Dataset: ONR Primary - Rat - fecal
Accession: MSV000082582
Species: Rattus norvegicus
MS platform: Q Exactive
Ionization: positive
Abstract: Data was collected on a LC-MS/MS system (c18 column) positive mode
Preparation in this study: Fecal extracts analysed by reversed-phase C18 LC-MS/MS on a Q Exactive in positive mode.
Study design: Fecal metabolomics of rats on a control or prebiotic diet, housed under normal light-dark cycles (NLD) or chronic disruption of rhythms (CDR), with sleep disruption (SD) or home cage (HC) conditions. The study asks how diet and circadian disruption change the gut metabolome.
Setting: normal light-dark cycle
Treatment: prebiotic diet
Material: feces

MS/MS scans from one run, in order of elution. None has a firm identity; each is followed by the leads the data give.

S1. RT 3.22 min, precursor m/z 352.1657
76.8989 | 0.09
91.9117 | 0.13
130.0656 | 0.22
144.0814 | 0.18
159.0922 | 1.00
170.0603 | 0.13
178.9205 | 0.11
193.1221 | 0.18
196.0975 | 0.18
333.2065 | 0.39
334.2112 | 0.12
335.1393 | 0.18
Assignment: Neutral losses: NH3 to 335.1393. Fragments with one fitting formula: 159.0922 C10H11N2+, 144.0814 C10H10N+, 130.0656 C9H8N+. Commonly read as 159.0922 (tryptophan immonium), 130.0656 (indole methylene), though other structures fit. No confident formula. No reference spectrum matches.

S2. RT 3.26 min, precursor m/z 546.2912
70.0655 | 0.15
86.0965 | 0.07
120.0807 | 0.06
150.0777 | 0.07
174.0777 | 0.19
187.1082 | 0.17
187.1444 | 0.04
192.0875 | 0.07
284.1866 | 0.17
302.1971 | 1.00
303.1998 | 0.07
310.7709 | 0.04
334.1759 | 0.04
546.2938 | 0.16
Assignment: Fragments with one fitting formula: 174.0777 C8H8N5+, 150.0777 C6H8N5+, 120.0807 C8H10N+, 86.0965 C5H12N+, 70.0655 C4H8N+. Commonly read as 70.0655 (proline immonium), though other structures fit. Candidate ion formulas, none certain: C27H40N5O7+ (score 0.09, explains 92%). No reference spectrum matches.

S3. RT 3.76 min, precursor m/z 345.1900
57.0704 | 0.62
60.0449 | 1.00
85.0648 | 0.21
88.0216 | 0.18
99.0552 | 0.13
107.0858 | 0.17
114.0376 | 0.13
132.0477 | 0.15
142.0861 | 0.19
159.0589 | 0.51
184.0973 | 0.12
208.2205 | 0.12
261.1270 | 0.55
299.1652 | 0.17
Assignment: Fragments with one fitting formula: 107.0858 C8H11+, 99.0552 C4H7N2O+, 85.0648 C5H9O+, 60.0449 C2H6NO+, 57.0704 C4H9+. No confident formula. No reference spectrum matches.

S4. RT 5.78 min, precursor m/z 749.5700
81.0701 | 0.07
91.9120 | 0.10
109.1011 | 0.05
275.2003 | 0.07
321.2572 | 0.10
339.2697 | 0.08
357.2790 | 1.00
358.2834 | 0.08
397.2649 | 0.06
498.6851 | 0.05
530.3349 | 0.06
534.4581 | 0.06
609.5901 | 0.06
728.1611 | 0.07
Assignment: Ion formula probably C48H77O6+. Confidence 0.89.
Peaks:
  81.0701: C6H9+
  109.1011: C8H13+
  275.2003: C18H27O2+
  321.2572: C24H33+
  339.2697: C24H35O+
  357.2790: C24H37O2+

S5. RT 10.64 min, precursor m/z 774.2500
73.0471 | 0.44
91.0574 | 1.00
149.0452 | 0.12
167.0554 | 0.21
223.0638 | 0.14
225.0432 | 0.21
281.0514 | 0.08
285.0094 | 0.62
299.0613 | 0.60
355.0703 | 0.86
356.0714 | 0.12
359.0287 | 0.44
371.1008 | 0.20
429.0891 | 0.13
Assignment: Reads as siloxane background ion. Confidence 0.95.

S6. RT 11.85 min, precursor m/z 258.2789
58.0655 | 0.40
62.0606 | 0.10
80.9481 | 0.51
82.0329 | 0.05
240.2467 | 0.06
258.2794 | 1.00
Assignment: The ion is C16H36NO+.
